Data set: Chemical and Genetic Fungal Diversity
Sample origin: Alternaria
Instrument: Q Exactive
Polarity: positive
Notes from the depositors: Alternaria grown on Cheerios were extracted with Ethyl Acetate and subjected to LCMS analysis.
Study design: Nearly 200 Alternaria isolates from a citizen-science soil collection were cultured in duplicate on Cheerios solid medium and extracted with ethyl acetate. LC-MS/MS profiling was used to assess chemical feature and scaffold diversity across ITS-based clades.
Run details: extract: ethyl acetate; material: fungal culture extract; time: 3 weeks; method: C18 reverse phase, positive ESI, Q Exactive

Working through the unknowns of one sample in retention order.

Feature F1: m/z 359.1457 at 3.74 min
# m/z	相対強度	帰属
81.0697	14
85.0645	13
101.0232	22	C4H5O3+
145.1008	15	C11H13+
157.1008	11
179.0311	270	C7H8NaO4+
201.1116	21	C10H17O4+
203.1039	359	C11H16NaO2+
204.1073	23
218.1384	29
258.1696	126
259.1726	25
261.1091	33	C13H18NaO4+ (loss of C5H6O2)
305.0989	277	C14H18NaO6+ (loss of C4H6)
306.1023	25
313.2153	14
323.1099	30
341.0809	16
341.1729	17
342.1702	14
359.1454	999	C18H24NaO6+ (precursor)
ID: Likely formula C18H24O6 ([M+Na]+, ion C18H24NaO6+).

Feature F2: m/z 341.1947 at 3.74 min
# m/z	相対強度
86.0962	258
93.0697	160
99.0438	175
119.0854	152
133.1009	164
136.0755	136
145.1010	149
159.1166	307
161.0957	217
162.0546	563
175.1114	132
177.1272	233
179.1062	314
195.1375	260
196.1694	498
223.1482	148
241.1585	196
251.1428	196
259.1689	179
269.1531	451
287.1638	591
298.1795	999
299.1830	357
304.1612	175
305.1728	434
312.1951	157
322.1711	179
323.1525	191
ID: Precursor loses 2 H2O to 305.1728, 3 H2O to 287.1638, C6H10O4 to 195.1375. By mass alone: 159.1166 C12H15+, 145.1010 C11H13+, 136.0755 C8H10NO+, 133.1009 C10H13+, 119.0854 C9H11+, 99.0438 C5H7O2+, 93.0697 C7H9+, 86.0962 C5H12N+.

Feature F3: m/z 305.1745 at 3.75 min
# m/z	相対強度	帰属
81.0698	62	C6H9+
99.0439	59	C5H7O2+
107.0490	65	C7H7O+
113.0595	999	C6H9O2+
114.0629	101
119.0853	92	C9H11+
133.1010	88	C10H13+
135.0440	65	C8H7O2+
136.0404	60
145.1010	84	C11H13+
159.1167	70	C12H15+
161.0958	125	C11H13O+
163.1114	91	C11H15O+
172.0966	575
175.1114	93	C12H15O+
179.1064	149	C11H15O2+
181.1221	71	C11H17O2+
201.1273	66	C14H17O+
209.1325	64	C16H17+ (loss of C2H8O4)
223.1482	61	C17H19+ (loss of CH6O4)
227.1431	65	C16H19O+ (loss of C2H6O3)
241.1584	68	C17H21O+ (loss of CH2O2 + H2O)
251.1428	108	C18H19O+ (loss of 3 H2O)
269.1534	221	C18H21O2+ (loss of 2 H2O)
274.9982	98
287.1646	266	C18H23O3+ (loss of H2O)
288.1952	196
305.1742	319	C18H25O4+ (precursor)
ID: Likely formula C18H24O4 ([M+H]+, ion C18H25O4+).

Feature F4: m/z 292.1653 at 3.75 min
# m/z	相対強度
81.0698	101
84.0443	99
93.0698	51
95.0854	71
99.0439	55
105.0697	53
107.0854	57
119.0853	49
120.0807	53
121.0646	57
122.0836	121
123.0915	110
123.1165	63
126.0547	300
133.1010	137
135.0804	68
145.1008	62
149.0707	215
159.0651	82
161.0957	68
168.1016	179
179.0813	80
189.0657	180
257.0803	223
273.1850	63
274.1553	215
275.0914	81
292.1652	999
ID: Precursor loses H2O to 274.1553. By mass alone: 168.1016 C9H14NO2+, 145.1008 C11H13+, 135.0804 C9H11O+, 133.1010 C10H13+, 126.0547 C6H8NO2+, 123.1165 C9H15+, 123.0915 C7H11N2+, 121.0646 C8H9O+, 120.0807 C8H10N+, 119.0853 C9H11+, 107.0854 C8H11+, 105.0697 C8H9+, 99.0439 C5H7O2+, 95.0854 C7H11+, 93.0698 C7H9+, 84.0443 C4H6NO+, 81.0698 C6H9+.

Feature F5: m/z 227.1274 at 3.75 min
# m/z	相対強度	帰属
67.0543	215	C5H7+
81.0697	164	C6H9+
83.0490	257	C5H7O+
93.0698	217	C7H9+
97.0647	150	C6H9O+
107.0854	268	C8H11+
108.0443	172
109.1010	247	C8H13+
111.0439	955	C6H7O2+
111.0803	241	C7H11O+
121.1010	310
135.1166	364	C10H15+ (loss of C2H4O4)
145.1009	245	C11H13+ (loss of CH6O4)
149.0959	240	C10H13O+ (loss of C2H6O3)
153.1271	722	C10H17O+ (loss of C2H2O3)
163.1114	882	C11H15O+ (loss of CH2O2 + H2O)
168.1015	500
173.0958	149	C12H13O+ (loss of 3 H2O)
180.1016	387
181.1036	148
181.1217	999	C11H17O2+ (loss of CH2O2)
184.0966	238
185.0999	937
186.1018	180
191.1063	639	C12H15O2+ (loss of 2 H2O)
208.0964	194
209.1167	334	C12H17O3+ (loss of H2O)
227.1270	529	C12H19O4+ (precursor)
ID: Likely formula C12H18O4 ([M+H]+, ion C12H19O4+).

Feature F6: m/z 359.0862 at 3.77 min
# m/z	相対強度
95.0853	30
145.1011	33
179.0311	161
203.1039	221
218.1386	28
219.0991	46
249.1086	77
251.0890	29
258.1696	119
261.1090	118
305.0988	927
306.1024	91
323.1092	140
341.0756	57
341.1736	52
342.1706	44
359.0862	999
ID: Precursor loses HCl to 323.1092, H3PO4 to 261.1090.

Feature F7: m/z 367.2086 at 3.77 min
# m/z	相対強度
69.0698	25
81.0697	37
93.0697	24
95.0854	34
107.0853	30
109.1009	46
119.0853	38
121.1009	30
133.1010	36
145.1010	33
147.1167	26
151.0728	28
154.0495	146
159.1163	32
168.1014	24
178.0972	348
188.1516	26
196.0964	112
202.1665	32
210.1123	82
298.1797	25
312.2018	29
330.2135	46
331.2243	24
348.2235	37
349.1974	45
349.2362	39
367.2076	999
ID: Best ion formula, uncertain: C18H32NaO6+. A better scan would help confirm this.

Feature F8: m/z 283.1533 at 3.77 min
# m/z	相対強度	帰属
67.0542	103	C5H7+
79.0541	102	C6H7+
81.0697	133	C6H9+
83.0854	89	C6H11+
93.0697	182	C7H9+
95.0853	212	C7H11+
97.1010	136	C7H13+
107.0853	239	C8H11+
111.0438	90	C6H7O2+
113.0594	79	C6H9O2+
119.0853	136	C9H11+
121.1010	135
125.0595	73	C7H9O2+
125.0959	200	C8H13O+
135.1166	459	C10H15+
145.1010	260	C11H13+
163.1114	738	C11H15O+
181.1219	157	C11H17O2+
219.1371	94	C14H19O2+ (loss of CH2O2 + H2O)
227.1273	999	C12H19O4+ (loss of C3H4O)
228.1303	73
242.0762	92
247.1692	75
260.0868	949
261.0899	72
265.1070	162
265.1440	72
283.1547	586	C15H23O5+ (precursor)
ID: Likely formula C15H22O5 ([M+H]+, ion C15H23O5+).

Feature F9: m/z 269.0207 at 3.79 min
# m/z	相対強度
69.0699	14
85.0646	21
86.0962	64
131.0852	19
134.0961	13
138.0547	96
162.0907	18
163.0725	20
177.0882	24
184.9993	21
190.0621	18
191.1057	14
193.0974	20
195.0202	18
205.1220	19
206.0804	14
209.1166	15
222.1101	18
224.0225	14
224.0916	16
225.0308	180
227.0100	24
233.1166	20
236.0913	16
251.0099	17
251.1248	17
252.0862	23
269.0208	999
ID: Precursor loses C2H2O to 227.0100, CO2 to 225.0308. By mass alone: 138.0547 C7H8NO2+.

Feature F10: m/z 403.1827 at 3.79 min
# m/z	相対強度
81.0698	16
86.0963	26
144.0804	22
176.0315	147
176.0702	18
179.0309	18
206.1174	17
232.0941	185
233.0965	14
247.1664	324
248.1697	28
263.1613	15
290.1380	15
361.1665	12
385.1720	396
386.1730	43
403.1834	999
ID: Formula candidates: C19H28N2NaO6+ (83% of fragment height). Precursor loses H2O to 385.1720. By mass alone: 144.0804 C10H10N+, 86.0963 C5H12N+.

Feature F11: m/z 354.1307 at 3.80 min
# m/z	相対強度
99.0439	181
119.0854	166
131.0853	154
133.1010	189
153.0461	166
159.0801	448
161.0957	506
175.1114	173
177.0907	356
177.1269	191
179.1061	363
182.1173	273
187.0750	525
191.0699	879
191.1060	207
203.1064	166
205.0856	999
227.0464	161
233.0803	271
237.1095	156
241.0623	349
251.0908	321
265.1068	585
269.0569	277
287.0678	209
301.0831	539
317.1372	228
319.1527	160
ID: Likely calcium adduct ion: CaC11H26N2O8+.

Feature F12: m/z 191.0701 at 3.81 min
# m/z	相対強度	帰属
57.0701	8
83.0853	9
91.0540	23	C7H7+
93.0698	9	C7H9+ (loss of C4H2O3)
98.0234	10
105.0698	12	C8H9+ (loss of C3H2O3)
107.0854	10	C8H11+ (loss of C3O3)
117.0696	11	C9H9+ (loss of C2H2O3)
119.0853	8	C9H11+ (loss of C2O3)
131.0853	164
132.0883	8
133.1010	11
134.0001	25
135.9972	9
145.0644	9	C10H9O+ (loss of CH2O2)
145.1009	82
149.0230	13	C8H5O3+ (loss of C3H6)
149.0959	12
151.0386	10	C8H7O3+ (loss of C3H4)
151.1115	9
162.0677	24	C10H10O2+•
163.0745	11	C10H11O2+ (loss of CO)
163.1114	19
164.0642	9
164.1061	11
173.0957	32
174.0546	27
191.0698	999	C11H11O3+ (precursor)
ID: Likely formula C11H10O3 ([M+H]+, ion C11H11O3+). A better scan would help confirm this.

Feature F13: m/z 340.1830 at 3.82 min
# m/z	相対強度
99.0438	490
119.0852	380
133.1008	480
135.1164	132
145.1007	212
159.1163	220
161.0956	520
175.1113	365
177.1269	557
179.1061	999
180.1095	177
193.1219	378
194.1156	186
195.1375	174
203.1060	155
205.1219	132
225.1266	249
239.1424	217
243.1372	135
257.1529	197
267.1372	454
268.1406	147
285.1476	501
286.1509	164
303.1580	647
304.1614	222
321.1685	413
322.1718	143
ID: By mass alone: 159.1163 C12H15+, 145.1007 C11H13+, 135.1164 C10H15+, 133.1008 C10H13+, 119.0852 C9H11+, 99.0438 C5H7O2+.

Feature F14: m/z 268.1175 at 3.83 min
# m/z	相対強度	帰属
67.0542	47	C5H7+
85.0646	145	C5H9O+
95.0489	32	C6H7O+
120.0805	37	C8H10N+
131.0852	42	C10H11+
134.0961	104	C9H12N+
136.0390	60	C7H6NO2+
138.0547	793	C7H8NO2+
152.1066	61	C9H14NO+
162.0909	204	C10H12NO+
163.0725	36
177.0885	43
180.1017	37	C10H14NO2+ (loss of C3H4O3)
190.0859	97	C11H12NO2+ (loss of C2H6O3)
191.1062	65	C12H15O2+ (loss of CH3NO3)
207.1164	48
208.0964	31
209.1169	36	C12H17O3+ (loss of CHNO2)
221.1321	48
222.1120	212	C12H16NO3+ (loss of CH2O2)
223.1121	36
225.0305	65
225.1267	51
236.0912	187	C12H14NO4+ (loss of CH4O)
239.1422	35
249.0753	42
249.1269	49
268.1171	999	C13H18NO5+ (precursor)
ID: Best ion formula, uncertain: C13H18NO5+.

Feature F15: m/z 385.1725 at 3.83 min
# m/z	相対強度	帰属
86.0963	30	C5H12N+
163.0362	51	C7H8NaO3+
203.1039	115	C11H16NaO2+
204.1074	20
211.1438	29	C11H19N2O2+
287.9720	17
339.0173	30
343.1508	519	C18H24NaO5+ (loss of CH2N2)
344.1541	168
349.2365	44
385.1718	999	C19H26N2NaO5+ (precursor)
ID: Best ion formula, uncertain: C19H26N2NaO5+. Another ion of the same compound would help confirm this.
